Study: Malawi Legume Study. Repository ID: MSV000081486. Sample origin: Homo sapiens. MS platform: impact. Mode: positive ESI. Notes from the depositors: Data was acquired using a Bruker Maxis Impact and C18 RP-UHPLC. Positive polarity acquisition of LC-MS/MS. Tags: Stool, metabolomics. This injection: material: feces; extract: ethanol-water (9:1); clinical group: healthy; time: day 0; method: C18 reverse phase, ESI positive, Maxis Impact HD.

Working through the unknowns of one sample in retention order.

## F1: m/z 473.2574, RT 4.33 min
{99.0470, 4}
{135.1182, 15}
{141.0712, 5}
{144.0890, 4}
{149.1368, 5}
{152.1128, 4}
{158.0122, 4}
{175.1528, 4}
{207.1401, 7} [C10H23O2S+]
{209.1563, 5}
{215.1741, 5}
{222.1414, 5}
{226.1320, 5}
{237.1782, 4}
{249.1384, 5}
{257.1888, 6} [C18H25O+]
{275.1960, 5}
{276.2090, 5}
{289.1932, 4}
{293.0258, 4}
{322.8338, 4}
{339.2740, 5}
{357.2799, 100} [C21H41O2S+]
{358.2830, 36}
{359.2870, 7}
{362.1461, 7}
{375.2967, 13}
{399.3213, 4}
{431.0543, 4}
{445.8443, 4}
{456.2839, 5}
{457.2040, 4}
{458.7283, 7}
{470.3327, 4}
{471.2361, 6}
{471.3245, 5}
Assignment: [M+H]+ of C24H40O7S; a weak lead is Ursodeoxycholic acid 3-sulfate, CC(CCC(=O)O)C1CCC2C3C(O)CC4CC(OS(=O)(=O)O)CCC4(C)C3CCC12C or something close to it. Estimated probability 0.58.

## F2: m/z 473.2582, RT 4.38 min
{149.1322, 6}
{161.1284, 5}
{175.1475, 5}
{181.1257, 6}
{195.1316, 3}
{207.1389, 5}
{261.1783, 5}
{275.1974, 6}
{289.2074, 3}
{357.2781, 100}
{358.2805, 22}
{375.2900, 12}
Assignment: The ion is C24H41O7S+. A better scan would help confirm this. Much of the strong signal is not assigned to this ion.

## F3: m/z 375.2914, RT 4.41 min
{89.0548, 6}
{91.0011, 6}
{95.0449, 6}
{115.0753, 7} [C6H11O2+]
{125.1695, 7}
{133.0975, 6}
{145.0992, 9}
{147.1238, 6}
{149.0581, 6}
{149.0901, 7}
{149.1364, 13}
{159.1151, 17}
{159.9915, 5}
{163.1492, 9}
{175.1437, 6}
{177.1223, 7}
{181.1239, 6}
{195.1369, 12} [C12H19O2+]
{200.1534, 6}
{201.1559, 9}
{207.1370, 15} [C13H19O2+]
{234.1506, 5}
{247.1753, 6}
{275.1971, 11}
{300.1993, 6}
{307.0610, 7}
{330.9131, 7}
{344.0868, 8}
{347.6838, 6}
{355.2604, 29}
{356.2715, 10}
{357.2760, 100} [C24H37O2+ (H2O lost)]
{358.2817, 23}
{359.2778, 6}
{360.1143, 6}
{373.2595, 10}
Assignment: Best ion formula, uncertain: C24H39O3+. Estimated probability 0.81.

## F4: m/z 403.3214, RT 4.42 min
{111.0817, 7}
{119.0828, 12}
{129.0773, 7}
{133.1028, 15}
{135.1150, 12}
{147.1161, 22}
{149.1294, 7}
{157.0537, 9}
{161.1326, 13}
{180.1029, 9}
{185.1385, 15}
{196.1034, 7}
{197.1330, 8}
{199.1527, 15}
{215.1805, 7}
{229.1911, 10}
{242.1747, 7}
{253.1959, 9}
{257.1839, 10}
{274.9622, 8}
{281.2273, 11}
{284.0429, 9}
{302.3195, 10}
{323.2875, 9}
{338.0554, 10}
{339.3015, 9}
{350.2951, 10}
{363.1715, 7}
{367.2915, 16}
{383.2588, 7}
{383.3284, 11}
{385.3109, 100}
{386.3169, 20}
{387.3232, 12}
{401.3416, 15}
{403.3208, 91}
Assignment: The ion is C26H43O3+.

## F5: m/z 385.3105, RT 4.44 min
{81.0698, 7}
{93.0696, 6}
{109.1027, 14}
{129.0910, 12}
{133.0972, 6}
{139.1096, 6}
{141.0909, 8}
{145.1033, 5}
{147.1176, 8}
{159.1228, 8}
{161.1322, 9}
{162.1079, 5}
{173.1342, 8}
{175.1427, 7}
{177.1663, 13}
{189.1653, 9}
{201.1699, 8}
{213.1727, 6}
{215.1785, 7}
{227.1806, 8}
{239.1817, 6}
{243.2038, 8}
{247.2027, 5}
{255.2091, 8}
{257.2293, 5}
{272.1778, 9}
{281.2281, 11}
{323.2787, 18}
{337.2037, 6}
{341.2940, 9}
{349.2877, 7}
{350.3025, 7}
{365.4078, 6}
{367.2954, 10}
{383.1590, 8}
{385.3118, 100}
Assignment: The ion is C26H41O2+. A better scan would help confirm this.

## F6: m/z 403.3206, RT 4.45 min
{93.0667, 4}
{119.0855, 8} [C9H11+]
{121.1009, 4}
{129.0905, 5} [C7H13O2+]
{133.1026, 7}
{145.0998, 4}
{147.1153, 9}
{149.1345, 5}
{159.1163, 8} [C12H15+]
{161.1335, 5}
{173.1319, 7} [C13H17+]
{177.1603, 4}
{189.1587, 5}
{197.1355, 4}
{201.1628, 4}
{213.1639, 5} [C16H21+]
{239.1774, 7}
{249.1891, 6}
{253.1925, 13}
{254.1983, 4}
{255.2187, 4}
{257.1942, 9}
{281.2269, 4}
{323.2682, 6}
{342.3000, 4}
{349.2889, 14} [C26H37+ (3 H2O lost)]
{350.2869, 4}
{367.2999, 15} [C26H39O+ (2 H2O lost)]
{368.2971, 4}
{382.0056, 5}
{383.3199, 4}
{385.2411, 4}
{385.3097, 100} [C26H41O2+ (H2O lost)]
{386.3155, 28}
{401.3388, 14}
{403.3197, 45} [C26H43O3+ (precursor)]
Assignment: [M+H-2H2O]+ of C26H46O5; a weak lead is CC(CCC(O)CCO)C1CCC2C3C(O)CC4CC(O)CCC4(C)C3CC(O)C12C or something close to it. Estimated probability 0.63.

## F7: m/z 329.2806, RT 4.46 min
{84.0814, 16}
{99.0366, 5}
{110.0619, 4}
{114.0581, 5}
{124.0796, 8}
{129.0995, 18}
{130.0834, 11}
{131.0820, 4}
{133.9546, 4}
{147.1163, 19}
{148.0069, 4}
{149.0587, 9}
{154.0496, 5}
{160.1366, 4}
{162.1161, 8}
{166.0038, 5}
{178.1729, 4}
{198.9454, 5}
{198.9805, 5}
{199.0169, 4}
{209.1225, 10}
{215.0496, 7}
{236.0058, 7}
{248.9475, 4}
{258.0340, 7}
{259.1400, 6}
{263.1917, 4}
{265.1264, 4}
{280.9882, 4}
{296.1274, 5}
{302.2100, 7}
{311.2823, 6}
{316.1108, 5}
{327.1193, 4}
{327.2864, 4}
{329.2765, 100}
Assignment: Small ions: 84.0814 C5H10N+. Commonly read as 84.0814 (lysine or pipecolate immonium), though other structures fit. No confident formula. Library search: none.

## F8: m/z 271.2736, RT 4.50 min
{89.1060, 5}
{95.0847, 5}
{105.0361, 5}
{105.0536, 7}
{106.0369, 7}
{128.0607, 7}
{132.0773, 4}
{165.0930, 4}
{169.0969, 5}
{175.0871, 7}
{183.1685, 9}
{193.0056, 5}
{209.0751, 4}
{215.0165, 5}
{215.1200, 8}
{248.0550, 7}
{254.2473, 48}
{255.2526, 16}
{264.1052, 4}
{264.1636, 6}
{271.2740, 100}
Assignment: [M+H]+ of C16H34N2O; probably putrescine-C12:0, CCCCCCCCCCCC(=O)NCCCCN or a near isomer.
